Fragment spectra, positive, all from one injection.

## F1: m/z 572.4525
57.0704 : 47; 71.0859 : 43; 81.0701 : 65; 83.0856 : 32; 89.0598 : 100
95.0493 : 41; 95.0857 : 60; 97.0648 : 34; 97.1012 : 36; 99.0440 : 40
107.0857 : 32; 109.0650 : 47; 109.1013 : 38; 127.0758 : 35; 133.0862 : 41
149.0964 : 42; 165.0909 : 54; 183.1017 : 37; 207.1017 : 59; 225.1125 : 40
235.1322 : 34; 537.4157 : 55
Likely formula C32H58O7 ([M+NH4]+, ion C32H62NO7+). Class: Glycerolipids. A better scan would help confirm this. Confidence 0.92. Elutes at 6.1 min.
Assigned peaks: 537.4157 C32H57O6+ (loss of H2O + NH3); 235.1322 C14H19O3+; 225.1125 C12H17O4+; 207.1017 C12H15O3+; 183.1017 C10H15O3+; 165.0909 C10H13O2+; 127.0758 C7H11O2+; 109.1013 C8H13+; 109.0650 C7H9O+; 107.0857 C8H11+; 99.0440 C5H7O2+; 97.1012 C7H13+; 97.0648 C6H9O+; 95.0857 C7H11+; 95.0493 C6H7O+; 83.0856 C6H11+; 81.0701 C6H9+; 71.0859 C5H11+; 57.0704 C4H9+

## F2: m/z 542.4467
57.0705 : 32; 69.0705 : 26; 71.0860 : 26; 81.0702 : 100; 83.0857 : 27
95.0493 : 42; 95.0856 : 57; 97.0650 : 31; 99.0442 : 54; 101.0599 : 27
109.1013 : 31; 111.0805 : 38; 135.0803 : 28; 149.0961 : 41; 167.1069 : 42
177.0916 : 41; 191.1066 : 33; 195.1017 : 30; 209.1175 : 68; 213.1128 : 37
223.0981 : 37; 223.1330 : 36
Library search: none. No formula scored well. Fragments with one fitting formula: 109.1013 C8H13+, 101.0599 C5H9O2+, 99.0442 C5H7O2+, 97.0650 C6H9O+, 95.0856 C7H11+, 95.0493 C6H7O+, 83.0857 C6H11+, 81.0702 C6H9+, 71.0860 C5H11+, 69.0705 C5H9+, 57.0705 C4H9+. Elutes at 6.1 min.

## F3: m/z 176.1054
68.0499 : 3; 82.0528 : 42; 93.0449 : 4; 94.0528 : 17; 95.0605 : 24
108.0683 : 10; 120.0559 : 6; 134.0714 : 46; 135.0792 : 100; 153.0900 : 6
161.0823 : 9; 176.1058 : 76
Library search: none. No formula scored well. Fragments with one fitting formula: 134.0714 C7H8N3+. Elutes at 6.1 min.

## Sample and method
Sample origin: Homo sapiens
Mass spectrometer: Q Exactive
Method: C18 positive ESI, Q Exactive
Extract: ethanol-water (9:1)
Material: feces
Clinical group: healthy
Project: Amerindians UrbanizationGradient
